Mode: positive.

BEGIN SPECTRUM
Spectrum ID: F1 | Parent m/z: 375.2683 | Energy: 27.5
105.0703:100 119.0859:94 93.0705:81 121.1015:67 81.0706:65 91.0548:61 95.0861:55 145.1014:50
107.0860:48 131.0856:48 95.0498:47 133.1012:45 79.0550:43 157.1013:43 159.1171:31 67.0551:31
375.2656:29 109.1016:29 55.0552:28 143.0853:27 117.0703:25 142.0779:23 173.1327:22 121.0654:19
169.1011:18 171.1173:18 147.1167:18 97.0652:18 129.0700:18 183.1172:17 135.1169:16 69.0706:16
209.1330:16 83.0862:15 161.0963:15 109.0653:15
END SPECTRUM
Tentative composition C27H35O+. (p = 0.74).
Structure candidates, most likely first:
3-hydroxy-10'-apo-alpha-carotenal, CC(C=CC=O)=CC=CC=C(C)C=CC=C(C)C=CC1C(C)=CC(O)CC1(C)C as [M+H-H2O]+ (0.13)
CC(C=CC=O)=CC=CC=C(C)C=CC=C(C)C=CC1C(C)=CC=CC1(C)C as [M+H]+ (in silico) (0.09)
other (0.78)
Peaks:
375.2656 = C27H35O+ precursor
209.1330 = C16H17+
183.1172 = C14H15+
173.1327 = C13H17+
171.1173 = C13H15+
169.1011 = C13H13+
161.0963 = C11H13O+
159.1171 = C12H15+
157.1013 = C12H13+
147.1167 = C11H15+
145.1014 = C11H13+
143.0853 = C11H11+
142.0779 = C11H10+•
135.1169 = C10H15+
133.1012 = C10H13+
131.0856 = C10H11+
129.0700 = C10H9+
121.1015 = C9H13+
121.0654 = C8H9O+
119.0859 = C9H11+
117.0703 = C9H9+
109.1016 = C8H13+
109.0653 = C7H9O+
107.0860 = C8H11+
105.0703 = C8H9+
97.0652 = C6H9O+
95.0861 = C7H11+
95.0498 = C6H7O+
93.0705 = C7H9+
91.0548 = C7H7+
83.0862 = C6H11+
81.0706 = C6H9+
79.0550 = C6H7+
69.0706 = C5H9+
67.0551 = C5H7+
55.0552 = C4H7+

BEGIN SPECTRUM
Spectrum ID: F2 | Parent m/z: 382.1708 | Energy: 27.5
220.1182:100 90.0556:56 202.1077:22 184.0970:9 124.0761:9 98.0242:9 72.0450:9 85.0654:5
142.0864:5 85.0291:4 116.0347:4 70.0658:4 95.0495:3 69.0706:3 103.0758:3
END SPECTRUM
Tentatively CC(C)(COC1OC(CO)C(O)C(O)C1O)C(O)C(=O)NCCC(=O)O or a related isomer (C15H27NO10, [M+H]+). (p = 0.67).
Structure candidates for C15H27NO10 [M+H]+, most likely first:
CC(C)(COC1OC(CO)C(O)C(O)C1O)C(O)C(=O)NCCC(=O)O (0.23)
other (0.77)
Peaks:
220.1182 = C9H18NO5+
202.1077 = C9H16NO4+
184.0970 = C9H14NO3+
142.0864 = C7H12NO2+
124.0761 = C7H10NO+
116.0347 = C4H6NO3+
98.0242 = C4H4NO2+
90.0556 = C3H8NO2+
85.0654 = C5H9O+
85.0291 = C4H5O2+
72.0450 = C3H6NO+

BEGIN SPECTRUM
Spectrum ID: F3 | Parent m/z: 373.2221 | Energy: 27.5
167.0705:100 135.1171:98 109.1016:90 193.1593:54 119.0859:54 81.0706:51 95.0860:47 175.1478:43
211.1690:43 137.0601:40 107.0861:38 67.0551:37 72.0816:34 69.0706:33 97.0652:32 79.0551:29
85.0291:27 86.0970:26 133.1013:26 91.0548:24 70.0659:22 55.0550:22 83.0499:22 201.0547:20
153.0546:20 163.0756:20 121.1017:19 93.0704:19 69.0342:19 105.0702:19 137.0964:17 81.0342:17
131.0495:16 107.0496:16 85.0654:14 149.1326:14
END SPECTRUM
Losses from the precursor: C6H10O5 to 211.1690, C6H12O6 to 193.1593. Small ions: 153.0546 C8H9O3+, 149.1326 C11H17+, 137.0964 C9H13O+, 137.0601 C8H9O2+, 135.1171 C10H15+, 133.1013 C10H13+, 121.1017 C9H13+, 119.0859 C9H11+, 109.1016 C8H13+, 107.0861 C8H11+, 107.0496 C7H7O+, 105.0702 C8H9+, 97.0652 C6H9O+, 95.0860 C7H11+, 93.0704 C7H9+, 91.0548 C7H7+, 86.0970 C5H12N+, 85.0654 C5H9O+, 85.0291 C4H5O2+, 81.0342 C5H5O+. Possible markers: 91.0548 (benzyl or tropylium), 86.0970 (leucine or isoleucine immonium). No confident formula. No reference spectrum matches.

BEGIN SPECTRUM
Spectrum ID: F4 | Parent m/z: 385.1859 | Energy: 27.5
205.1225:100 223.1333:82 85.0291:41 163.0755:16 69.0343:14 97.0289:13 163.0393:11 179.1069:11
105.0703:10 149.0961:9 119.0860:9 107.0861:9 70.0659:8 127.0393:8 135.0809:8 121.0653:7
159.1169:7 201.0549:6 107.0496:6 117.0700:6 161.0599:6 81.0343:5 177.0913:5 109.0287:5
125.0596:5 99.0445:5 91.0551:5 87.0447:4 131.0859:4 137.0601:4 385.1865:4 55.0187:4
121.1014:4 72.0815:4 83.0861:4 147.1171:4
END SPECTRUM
C19H29O8+; most likely C19H28O8 as [M+H]+. No structure assigned. (p = 0.89).
Peaks:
385.1865 = C19H29O8+ precursor
223.1333 = C13H19O3+
205.1225 = C13H17O2+
201.0549 = C12H9O3+
179.1069 = C11H15O2+
177.0913 = C11H13O2+
163.0755 = C10H11O2+
163.0393 = C9H7O3+
161.0599 = C10H9O2+
159.1169 = C12H15+
149.0961 = C10H13O+
147.1171 = C11H15+
137.0601 = C8H9O2+
135.0809 = C9H11O+
131.0859 = C10H11+
127.0393 = C6H7O3+
125.0596 = C7H9O2+
121.1014 = C9H13+
121.0653 = C8H9O+
119.0860 = C9H11+
117.0700 = C9H9+
109.0287 = C6H5O2+
107.0861 = C8H11+
107.0496 = C7H7O+
105.0703 = C8H9+
99.0445 = C5H7O2+
97.0289 = C5H5O2+
91.0551 = C7H7+
87.0447 = C4H7O2+
85.0291 = C4H5O2+
83.0861 = C6H11+
81.0343 = C5H5O+
69.0343 = C4H5O+
55.0187 = C3H3O+

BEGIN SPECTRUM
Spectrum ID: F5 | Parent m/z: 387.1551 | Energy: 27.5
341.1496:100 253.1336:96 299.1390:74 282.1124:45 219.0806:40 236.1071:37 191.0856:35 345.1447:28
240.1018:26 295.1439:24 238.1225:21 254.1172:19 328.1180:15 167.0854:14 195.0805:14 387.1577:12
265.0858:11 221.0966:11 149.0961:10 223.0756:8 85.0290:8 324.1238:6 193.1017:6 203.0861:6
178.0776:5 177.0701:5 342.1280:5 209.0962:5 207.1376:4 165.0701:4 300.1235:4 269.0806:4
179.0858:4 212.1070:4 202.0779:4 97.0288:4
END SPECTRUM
C20H23N2O6+; most likely C20H22N2O6 as [M+H]+. No structure assigned. Likely class: Carboxylic acids and derivatives. (p = 0.89).
Peaks:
387.1577 = C20H23N2O6+ precursor
345.1447 = C18H21N2O5+
341.1496 = C19H21N2O4+
328.1180 = C18H18NO5+
324.1238 = C19H18NO4+
300.1235 = C17H18NO4+
299.1390 = C17H19N2O3+
282.1124 = C17H16NO3+
265.0858 = C17H13O3+
253.1336 = C16H17N2O+
240.1018 = C15H14NO2+
238.1225 = C16H16NO+
236.1071 = C16H14NO+
223.0756 = C15H11O2+
221.0966 = C16H13O+
219.0806 = C16H11O+
212.1070 = C14H14NO+
209.0962 = C15H13O+
207.1376 = C13H19O2+
203.0861 = C16H11+
195.0805 = C14H11O+
193.1017 = C15H13+
191.0856 = C15H11+
179.0858 = C14H11+
177.0701 = C14H9+
167.0854 = C13H11+
165.0701 = C13H9+
149.0961 = C10H13O+
85.0290 = C4H5O2+

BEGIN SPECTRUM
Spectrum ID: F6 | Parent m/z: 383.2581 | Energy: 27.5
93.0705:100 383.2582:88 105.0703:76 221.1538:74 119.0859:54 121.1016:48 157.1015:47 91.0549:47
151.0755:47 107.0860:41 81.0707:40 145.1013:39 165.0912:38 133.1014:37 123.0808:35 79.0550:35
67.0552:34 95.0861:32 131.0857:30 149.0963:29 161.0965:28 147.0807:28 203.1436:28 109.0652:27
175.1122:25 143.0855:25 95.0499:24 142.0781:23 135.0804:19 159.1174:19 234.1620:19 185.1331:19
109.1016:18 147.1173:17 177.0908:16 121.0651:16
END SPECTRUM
C25H35O3+; most likely C25H34O3 as [M+H]+. No structure assigned. (p = 0.74).
Structure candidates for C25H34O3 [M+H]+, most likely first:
5,6-epoxy-3-hydroxy-5,6-dihydro-12'-apo-beta-caroten-12'-al, CC(C=O)=CC=CC=C(C)C=CC=C(C)C=CC12OC1(C)CC(O)CC2(C)C (0.25)
CC(C=O)=CC=CC=C(C)C=CC=C(C)C=C=C1C(C)(C)CC(O)CC1(C)O (0.04)
CC(C=CC=C(C)C=CC1=C(C)C(=O)C(O)CC1(C)C)=CC=CC=C(C)CO (in silico) (0.03)
other (0.68)
Peaks:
383.2582 = C25H35O3+ precursor
234.1620 = C15H22O2+•
221.1538 = C14H21O2+
203.1436 = C14H19O+
185.1331 = C14H17+
177.0908 = C11H13O2+
175.1122 = C12H15O+
165.0912 = C10H13O2+
161.0965 = C11H13O+
159.1174 = C12H15+
157.1015 = C12H13+
151.0755 = C9H11O2+
149.0963 = C10H13O+
147.1173 = C11H15+
147.0807 = C10H11O+
145.1013 = C11H13+
143.0855 = C11H11+
142.0781 = C11H10+•
135.0804 = C9H11O+
133.1014 = C10H13+
131.0857 = C10H11+
123.0808 = C8H11O+
121.1016 = C9H13+
121.0651 = C8H9O+
119.0859 = C9H11+
109.1016 = C8H13+
109.0652 = C7H9O+
107.0860 = C8H11+
105.0703 = C8H9+
95.0861 = C7H11+
95.0499 = C6H7O+
93.0705 = C7H9+
91.0549 = C7H7+
81.0707 = C6H9+
79.0550 = C6H7+
67.0552 = C5H7+

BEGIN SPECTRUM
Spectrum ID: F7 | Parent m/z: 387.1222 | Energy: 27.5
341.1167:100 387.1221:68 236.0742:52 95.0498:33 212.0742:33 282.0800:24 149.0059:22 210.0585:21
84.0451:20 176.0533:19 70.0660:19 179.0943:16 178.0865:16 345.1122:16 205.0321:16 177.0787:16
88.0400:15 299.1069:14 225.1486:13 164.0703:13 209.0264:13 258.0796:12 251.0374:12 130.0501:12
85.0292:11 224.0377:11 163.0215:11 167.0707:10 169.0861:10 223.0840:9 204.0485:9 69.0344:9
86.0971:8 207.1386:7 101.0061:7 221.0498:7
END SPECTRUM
Losses from the precursor: C2H2O to 345.1122, CH2O2 to 341.1167, C5H7NO3 to 258.0796. Candidate ion formulas, none certain: C16H23N2O7S+ 0.81. The first would be C16H22N2O7S as [M+H]+. Under C16H23N2O7S+: assigned ions: 345.1122 C14H21N2O6S+, 341.1167 C15H21N2O5S+, 299.1069 C13H19N2O4S+, 282.0800 C13H16NO4S+, 258.0796 C11H16NO4S+, 251.0374 C12H11O4S+, 236.0742 C12H14NO2S+, 225.1486 C13H21O3+, 224.0377 C10H10NO3S+, 212.0742 C10H14NO2S+, 210.0585 C10H12NO2S+, 207.1386 C13H19O2+, 205.0321 C11H9O2S+, 204.0485 C11H10NOS+, 178.0865 C10H12NO2+, 176.0533 C10H10NS+, 169.0861 C9H13O3+, 167.0707 C9H11O3+, 164.0703 C9H10NO2+, 163.0215 C9H7OS+, 149.0059 C8H5OS+, 130.0501 C5H8NO3+, 101.0061 C4H5OS+, 95.0498 C6H7O+, 88.0400 C3H6NO2+, 86.0971 C5H12N+, 85.0292 C4H5O2+, 84.0451 C4H6NO+, 70.0660 C4H8N+, 69.0344 C4H5O+. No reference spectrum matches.

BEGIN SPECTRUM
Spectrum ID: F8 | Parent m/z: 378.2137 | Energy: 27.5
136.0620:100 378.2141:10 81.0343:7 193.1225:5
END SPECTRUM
Tentative composition C18H28N5O4+. (p = 0.70).
Structure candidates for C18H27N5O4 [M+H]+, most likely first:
COC(=O)CCCCCCCC1OC(n2cnc3c(N)ncnc32)CC1O (in silico) (0.13)
other (0.87)
Peaks:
378.2141 = C18H28N5O4+ precursor
193.1225 = C12H17O2+
136.0620 = C5H6N5+
81.0343 = C5H5O+

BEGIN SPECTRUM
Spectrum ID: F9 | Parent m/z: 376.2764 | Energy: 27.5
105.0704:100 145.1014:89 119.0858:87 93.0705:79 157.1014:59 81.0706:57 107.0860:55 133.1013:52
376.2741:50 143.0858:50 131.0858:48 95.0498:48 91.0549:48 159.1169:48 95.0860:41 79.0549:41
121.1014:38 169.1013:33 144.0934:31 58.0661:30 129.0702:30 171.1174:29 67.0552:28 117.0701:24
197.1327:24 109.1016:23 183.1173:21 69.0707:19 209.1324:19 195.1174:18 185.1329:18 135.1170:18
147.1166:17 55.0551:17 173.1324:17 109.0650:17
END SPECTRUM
Small ions: 171.1174 C13H15+, 169.1013 C13H13+, 159.1169 C12H15+, 157.1014 C12H13+, 145.1014 C11H13+, 143.0858 C11H11+, 135.1170 C10H15+, 133.1013 C10H13+, 131.0858 C10H11+, 129.0702 C10H9+, 121.1014 C9H13+, 119.0858 C9H11+, 117.0701 C9H9+, 109.1016 C8H13+, 109.0650 C7H9O+, 107.0860 C8H11+, 105.0704 C8H9+, 95.0860 C7H11+, 95.0498 C6H7O+, 93.0705 C7H9+, 91.0549 C7H7+, 79.0549 C6H7+. Possible markers: 91.0549 (benzyl or tropylium). No confident formula. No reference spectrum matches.

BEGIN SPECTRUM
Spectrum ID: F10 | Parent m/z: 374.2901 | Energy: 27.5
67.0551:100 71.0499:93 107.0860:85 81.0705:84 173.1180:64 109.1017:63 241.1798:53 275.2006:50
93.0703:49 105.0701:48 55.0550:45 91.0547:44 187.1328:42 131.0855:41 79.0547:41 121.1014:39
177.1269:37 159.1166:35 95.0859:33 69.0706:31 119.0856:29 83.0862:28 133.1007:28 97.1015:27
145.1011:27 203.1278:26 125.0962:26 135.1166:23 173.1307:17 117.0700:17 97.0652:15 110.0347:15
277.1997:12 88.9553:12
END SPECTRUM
C20H40NO5+; most likely C20H36O5 as [M+NH4]+. No structure assigned. (p = 0.84).
Peaks:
275.2006 = C18H27O2+
241.1798 = C14H25O3+
203.1278 = C10H19O4+
187.1328 = C10H19O3+
177.1269 = C12H17O+
173.1180 = C9H17O3+
159.1166 = C12H15+
145.1011 = C11H13+
135.1166 = C10H15+
133.1007 = C10H13+
131.0855 = C10H11+
125.0962 = C8H13O+
121.1014 = C9H13+
119.0856 = C9H11+
117.0700 = C9H9+
109.1017 = C8H13+
107.0860 = C8H11+
105.0701 = C8H9+
97.1015 = C7H13+
97.0652 = C6H9O+
95.0859 = C7H11+
93.0703 = C7H9+
91.0547 = C7H7+
83.0862 = C6H11+
81.0705 = C6H9+
79.0547 = C6H7+
71.0499 = C4H7O+
69.0706 = C5H9+
67.0551 = C5H7+
55.0550 = C4H7+

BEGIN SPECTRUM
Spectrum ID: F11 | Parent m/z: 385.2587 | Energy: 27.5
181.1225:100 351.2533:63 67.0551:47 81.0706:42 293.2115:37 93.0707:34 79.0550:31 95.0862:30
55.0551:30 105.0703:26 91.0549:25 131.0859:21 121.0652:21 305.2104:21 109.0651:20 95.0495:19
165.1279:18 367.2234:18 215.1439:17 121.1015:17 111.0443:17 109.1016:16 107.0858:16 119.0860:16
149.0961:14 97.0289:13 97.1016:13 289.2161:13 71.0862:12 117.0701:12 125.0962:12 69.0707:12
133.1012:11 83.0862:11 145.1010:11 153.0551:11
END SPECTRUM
C21H37O6+; most likely C21H36O6 as [M+H]+. No structure assigned. (p = 0.79).
Peaks:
293.2115 = C18H29O3+
289.2161 = C19H29O2+
181.1225 = C11H17O2+
165.1279 = C11H17O+
153.0551 = C8H9O3+
149.0961 = C10H13O+
145.1010 = C11H13+
133.1012 = C10H13+
131.0859 = C10H11+
125.0962 = C8H13O+
121.1015 = C9H13+
121.0652 = C8H9O+
119.0860 = C9H11+
117.0701 = C9H9+
111.0443 = C6H7O2+
109.1016 = C8H13+
109.0651 = C7H9O+
107.0858 = C8H11+
105.0703 = C8H9+
97.1016 = C7H13+
97.0289 = C5H5O2+
95.0862 = C7H11+
95.0495 = C6H7O+
93.0707 = C7H9+
91.0549 = C7H7+
83.0862 = C6H11+
81.0706 = C6H9+
79.0550 = C6H7+
71.0862 = C5H11+
69.0707 = C5H9+
67.0551 = C5H7+
55.0551 = C4H7+

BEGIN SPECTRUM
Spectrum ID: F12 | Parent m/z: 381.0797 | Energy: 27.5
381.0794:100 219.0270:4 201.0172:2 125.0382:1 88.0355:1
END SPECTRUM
Tentative composition C15H18NaO10+. (p = 0.71).
Peaks:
381.0794 = C15H18NaO10+ precursor
219.0270 = C9H8NaO5+
201.0172 = C9H6NaO4+

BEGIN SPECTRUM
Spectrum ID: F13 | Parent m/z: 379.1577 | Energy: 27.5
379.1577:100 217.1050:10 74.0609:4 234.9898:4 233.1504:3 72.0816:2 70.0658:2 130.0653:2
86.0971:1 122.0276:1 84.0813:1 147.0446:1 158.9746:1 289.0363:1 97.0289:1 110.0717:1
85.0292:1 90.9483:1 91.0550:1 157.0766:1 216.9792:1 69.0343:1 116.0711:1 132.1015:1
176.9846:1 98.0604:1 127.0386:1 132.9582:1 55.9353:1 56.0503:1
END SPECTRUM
Losses from the precursor: C6H10O5 to 217.1050. Small ions: 157.0766 C10H9N2+, 130.0653 C9H8N+, 116.0711 C5H10NO2+, 110.0717 C5H8N3+, 98.0604 C5H8NO+, 97.0289 C5H5O2+, 86.0971 C5H12N+, 84.0813 C5H10N+. Possible markers: 130.0653 (indole methylene). No confident formula. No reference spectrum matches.

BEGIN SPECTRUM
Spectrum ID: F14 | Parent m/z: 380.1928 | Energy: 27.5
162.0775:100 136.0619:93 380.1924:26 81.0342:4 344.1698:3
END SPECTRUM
C17H26N5O5+; most likely C17H25N5O5 as [M+H]+. No structure assigned. (p = 0.74).
Structure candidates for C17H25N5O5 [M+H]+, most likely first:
CCCCCCC(=O)Nc1ncnc2c1ncn2C1OC(CO)C(O)C1O (0.21)
other (0.79)
Peaks:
380.1924 = C17H26N5O5+ precursor
162.0775 = C7H8N5+
136.0619 = C5H6N5+
81.0342 = C5H5O+

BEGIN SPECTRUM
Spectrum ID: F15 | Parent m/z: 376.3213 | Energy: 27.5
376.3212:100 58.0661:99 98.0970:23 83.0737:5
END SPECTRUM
C24H42NO2+; most likely C24H41NO2 as [M+H]+. No structure assigned. (p = 0.89).
Structure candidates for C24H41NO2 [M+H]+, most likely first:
CN(C)CCC(=O)C1CCC2C3CCC4CC(O)CCC4(C)C3CCC12C (0.06)
CN(C)CCCOC1CCC2(C)C(CCC3C4CCC(=O)C4(C)CCC32)C1 (0.04)
CC(C)=NCC12CCC(O)CC1CCC1C3CCC(C(C)O)C3(C)CCC12 (0.04)
other (0.86)
Peaks:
376.3212 = C24H42NO2+ precursor
98.0970 = C6H12N+
58.0661 = C3H8N+

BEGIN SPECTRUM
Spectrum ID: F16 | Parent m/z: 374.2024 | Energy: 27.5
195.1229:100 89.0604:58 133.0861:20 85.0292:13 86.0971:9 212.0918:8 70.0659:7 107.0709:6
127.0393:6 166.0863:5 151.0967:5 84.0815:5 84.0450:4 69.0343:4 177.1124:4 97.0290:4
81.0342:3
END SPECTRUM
Tentatively OCCOCCOCCOCCOC1OC(CO)C(O)C(O)C1O or a related isomer (C14H28O10, [M+NH4]+). (p = 0.65).
Structure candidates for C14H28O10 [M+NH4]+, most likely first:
OCCOCCOCCOCCOC1OC(CO)C(O)C(O)C1O (0.65)
other (0.35)
Peaks:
195.1229 = C8H19O5+
177.1124 = C8H17O4+
166.0863 = C9H12NO2+
151.0967 = C6H15O4+
133.0861 = C6H13O3+
127.0393 = C6H7O3+
107.0709 = C4H11O3+
97.0290 = C5H5O2+
89.0604 = C4H9O2+
85.0292 = C4H5O2+
69.0343 = C4H5O+

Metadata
Organism listed for the study: Pterocarpus macrocarpus
Instrument: Q Exactive
Study: Reference metabolome of Pterocarpus macrocarpus, several tissues, redundant spectra removed
